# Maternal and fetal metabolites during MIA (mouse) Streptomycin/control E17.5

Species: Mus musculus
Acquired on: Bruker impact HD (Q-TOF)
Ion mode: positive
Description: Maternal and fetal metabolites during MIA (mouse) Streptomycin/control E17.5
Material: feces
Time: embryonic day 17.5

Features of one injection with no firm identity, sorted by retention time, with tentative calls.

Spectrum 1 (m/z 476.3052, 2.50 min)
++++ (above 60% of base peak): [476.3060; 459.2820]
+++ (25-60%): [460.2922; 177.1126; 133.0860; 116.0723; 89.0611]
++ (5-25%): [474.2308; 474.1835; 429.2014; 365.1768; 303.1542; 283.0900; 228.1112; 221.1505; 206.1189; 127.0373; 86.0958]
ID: Ion formula probably C20H46NO11+.

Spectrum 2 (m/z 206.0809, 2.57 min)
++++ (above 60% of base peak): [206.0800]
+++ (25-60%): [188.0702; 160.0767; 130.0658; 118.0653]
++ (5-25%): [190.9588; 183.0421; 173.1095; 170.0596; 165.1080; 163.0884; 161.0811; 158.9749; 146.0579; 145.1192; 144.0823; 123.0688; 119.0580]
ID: Ion formula C11H12NO3+; adduct and structure open.

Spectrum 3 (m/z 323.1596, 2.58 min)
++++ (above 60% of base peak): [182.0806 [C9H12NO3+]; 164.0708 [C9H10NO2+]]
++ (5-25%): [321.2032; 305.1906; 271.1497; 212.1132; 183.0841; 136.0732; 126.0923; 124.0755 [C7H10NO+]]
+ (below 5%): [298.1037; 264.1222 [C14H18NO4+ (C2H5NO lost)]; 227.1035; 207.0942; 178.0266; 161.1125; 159.0897; 81.0701 [C6H9+]]
ID: Ion formula probably C16H23N2O5+. This spectrum alone may not be enough to confirm it.

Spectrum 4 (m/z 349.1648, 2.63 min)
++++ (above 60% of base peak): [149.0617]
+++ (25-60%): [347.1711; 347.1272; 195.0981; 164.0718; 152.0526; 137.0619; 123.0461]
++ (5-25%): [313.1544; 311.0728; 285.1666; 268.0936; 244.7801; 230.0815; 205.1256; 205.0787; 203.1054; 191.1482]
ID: No annotation.

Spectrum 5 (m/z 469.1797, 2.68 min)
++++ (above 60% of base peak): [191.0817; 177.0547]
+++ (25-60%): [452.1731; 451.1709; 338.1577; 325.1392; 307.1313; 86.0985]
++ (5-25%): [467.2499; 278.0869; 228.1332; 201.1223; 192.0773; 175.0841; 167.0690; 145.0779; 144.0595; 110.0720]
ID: Candidate ion formulas, none certain: C21H29N2O10+, score 0.32.

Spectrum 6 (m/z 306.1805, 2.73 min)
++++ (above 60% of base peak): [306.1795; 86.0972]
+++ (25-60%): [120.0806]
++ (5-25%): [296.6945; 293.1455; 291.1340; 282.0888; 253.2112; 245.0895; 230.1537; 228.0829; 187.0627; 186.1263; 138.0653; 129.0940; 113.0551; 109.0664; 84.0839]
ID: Ion formula probably C16H24N3O3+.

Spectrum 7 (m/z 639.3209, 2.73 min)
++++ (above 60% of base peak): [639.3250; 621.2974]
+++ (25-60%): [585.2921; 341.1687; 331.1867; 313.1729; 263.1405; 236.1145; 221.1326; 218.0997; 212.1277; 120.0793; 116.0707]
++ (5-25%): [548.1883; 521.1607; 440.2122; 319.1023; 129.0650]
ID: Fragments with one fitting formula: 129.0650 C5H9N2O2+, 116.0707 C5H10NO2+.

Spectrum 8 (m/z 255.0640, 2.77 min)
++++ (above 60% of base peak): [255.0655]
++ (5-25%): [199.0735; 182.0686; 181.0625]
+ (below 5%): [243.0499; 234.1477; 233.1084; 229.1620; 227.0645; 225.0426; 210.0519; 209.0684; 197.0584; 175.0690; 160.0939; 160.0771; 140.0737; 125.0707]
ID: Losses from the precursor: C2H2O3 to 181.0625. Fragments with one fitting formula: 125.0707 C6H9N2O+.
